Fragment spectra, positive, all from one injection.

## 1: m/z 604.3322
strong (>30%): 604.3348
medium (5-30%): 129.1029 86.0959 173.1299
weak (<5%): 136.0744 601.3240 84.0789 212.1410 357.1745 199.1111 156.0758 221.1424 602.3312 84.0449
Fragments with one fitting formula: 156.0758 C6H10N3O2+, 129.1029 C6H13N2O+, 86.0959 C5H12N+, 84.0449 C4H6NO+. No confident formula. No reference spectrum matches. tR 246 s.

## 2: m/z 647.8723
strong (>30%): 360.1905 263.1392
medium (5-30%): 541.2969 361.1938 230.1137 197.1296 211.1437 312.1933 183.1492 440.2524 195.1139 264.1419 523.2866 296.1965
No confident formula. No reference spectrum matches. tR 249 s.

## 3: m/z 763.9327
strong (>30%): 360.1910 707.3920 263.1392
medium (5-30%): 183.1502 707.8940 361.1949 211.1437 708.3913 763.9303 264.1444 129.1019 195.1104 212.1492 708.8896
No confident formula. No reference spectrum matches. tR 262 s.

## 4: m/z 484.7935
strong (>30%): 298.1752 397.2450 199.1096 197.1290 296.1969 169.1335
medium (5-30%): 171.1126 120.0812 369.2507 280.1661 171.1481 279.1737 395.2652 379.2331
Fragments with one fitting formula: 120.0812 C8H10N+. No confident formula. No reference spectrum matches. tR 264 s.

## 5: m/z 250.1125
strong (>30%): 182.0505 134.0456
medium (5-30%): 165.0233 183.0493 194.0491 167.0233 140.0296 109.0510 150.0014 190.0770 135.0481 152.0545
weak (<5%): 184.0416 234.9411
Mass differences fit C4H8 to 194.0491, C5H8 to 182.0505. No confident formula. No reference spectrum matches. tR 270 s.

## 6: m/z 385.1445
strong (>30%): 198.1039 [C14H14O+•] 214.0992
medium (5-30%): 200.1210 159.0894 295.1912 383.2734 204.0403 173.0534 319.1623 215.1053 84.0080 [C3H2NO2+] 144.0425 128.0480 339.1171
Tentative composition C18H21N6O2S+. tR 270 s.

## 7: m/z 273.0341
strong (>30%): 144.0447 [C9H6NO+ (loss of C4H3NO2S)]
medium (5-30%): 111.9851 [C4H2NOS+ (loss of C9H7NO2)] 89.0405 116.0507 171.1002 187.0832 109.0295 194.9396 160.1014 202.9585 170.1005 110.9727 129.9968 146.0440
C13H9N2O3S+; most likely C13H8N2O3S as [M+H]+. No structure assigned. A better scan would help confirm this. tR 273 s.
Chance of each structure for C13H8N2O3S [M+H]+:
Indolokine A5, O=C(O)c1csc(C(=O)c2c[nH]c3ccccc23)n1: 0.31
1H-indole-3-carbonyl 1,3-thiazole-4-carboxylate, O=C(OC(=O)c1c[nH]c2ccccc12)c1cscn1: 0.12
something else: 0.57

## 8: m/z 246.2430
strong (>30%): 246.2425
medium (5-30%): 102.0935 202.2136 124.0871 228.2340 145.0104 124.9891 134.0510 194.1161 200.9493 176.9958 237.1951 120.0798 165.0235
Tentative composition C14H32NO2+. tR 274 s.

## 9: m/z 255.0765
strong (>30%): 181.0763 [C12H9N2+ (loss of C2H2O3)] 227.0827 209.0713 [C13H9N2O+ (loss of CH2O2)]
medium (5-30%): 182.0787 154.0648 [C11H8N+ (loss of C3H3NO3)] 228.0838 155.0642 237.0682 179.0612 [C12H7N2+ (loss of C2H4O3)] 210.0747 252.9457
weak (<5%): 234.9493 205.0762 91.0547
C14H11N2O3+; most likely C14H10N2O3 as [M+H]+. No structure assigned. A better scan would help confirm this. tR 275 s.

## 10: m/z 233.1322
strong (>30%): 203.0872 191.0856 [C15H11+ (loss of C3H6)] 218.1090 [C17H14+•] 205.0999 [C16H13+ (loss of C2H4)] 204.0922 178.0777 [C14H10+•] 105.0690 [C8H9+ (loss of C10H8)] 217.1005 [C17H13+ (loss of CH4)] 155.0844 [C12H11+ (loss of C6H6)]
medium (5-30%): 192.0890 91.0548 [C7H7+ (loss of C11H10)] 190.0796 144.0440 117.0706 [C9H9+ (loss of C9H8)]
The ion is C18H17+. tR 277 s.

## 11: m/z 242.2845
strong (>30%): 142.1590 [C9H20N+ (loss of C7H16)] 242.2850 [C16H36N+ (precursor)] 186.2210 [C12H28N+ (loss of C4H8)] 100.1124 [C6H14N+ (loss of C10H22)]
medium (5-30%): 147.1246 184.2051 [C12H26N+ (loss of C4H10)] 130.1584 [C8H20N+ (loss of C8H16)] 107.0849 128.1419 101.1082 154.9344 239.9308 142.1094 95.0858
[M]+ of C16H36N; best candidate, uncertain: Tetrabutylammonium, CCCC[N+](CCCC)(CCCC)CCCC. Class: Organonitrogen compounds. tR 290 s.
Chance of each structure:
Tetrabutylammonium, CCCC[N+](CCCC)(CCCC)CCCC as [M]+: 0.58
tributyl(2-methylpropyl)azanium, CCCC[N+](CCCC)(CCCC)CC(C)C as [M]+: 0.04
Hexadecylamine, CCCCCCCCCCCCCCCCN as [M+H]+: 0.04
something else: 0.34

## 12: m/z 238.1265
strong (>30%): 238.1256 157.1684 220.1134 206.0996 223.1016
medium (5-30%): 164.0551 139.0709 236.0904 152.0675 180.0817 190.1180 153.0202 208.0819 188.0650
Tentative composition C13H20NOS+. A better scan would help confirm this. Much of the strong signal is not assigned to this ion. tR 292 s.

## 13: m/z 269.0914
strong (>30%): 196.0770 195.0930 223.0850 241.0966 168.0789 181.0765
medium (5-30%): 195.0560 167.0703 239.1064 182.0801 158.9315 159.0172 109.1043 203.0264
Tentative composition C15H13N2O3+. tR 306 s.

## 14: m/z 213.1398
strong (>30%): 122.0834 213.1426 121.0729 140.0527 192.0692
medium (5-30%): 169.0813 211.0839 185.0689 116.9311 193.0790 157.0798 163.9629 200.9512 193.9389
The ion is C14H17N2+. A better scan would help confirm this. Much of the strong signal is not assigned to this ion. tR 312 s.

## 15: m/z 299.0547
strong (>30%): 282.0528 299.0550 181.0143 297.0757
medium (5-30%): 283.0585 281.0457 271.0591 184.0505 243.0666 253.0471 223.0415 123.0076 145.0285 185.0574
The ion is C16H11O6+. A better scan would help confirm this. tR 313 s.

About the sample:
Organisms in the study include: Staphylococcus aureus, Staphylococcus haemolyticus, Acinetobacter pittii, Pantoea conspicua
Mass spectrometer: maXis
Method: C18 reversed phase, positive mode, maXis Impact
Material: bacterial isolate extract
Extract: 50% methanol
Dataset: Metabolome vs Metagenome Project
Keywords: Bacteria, ISS
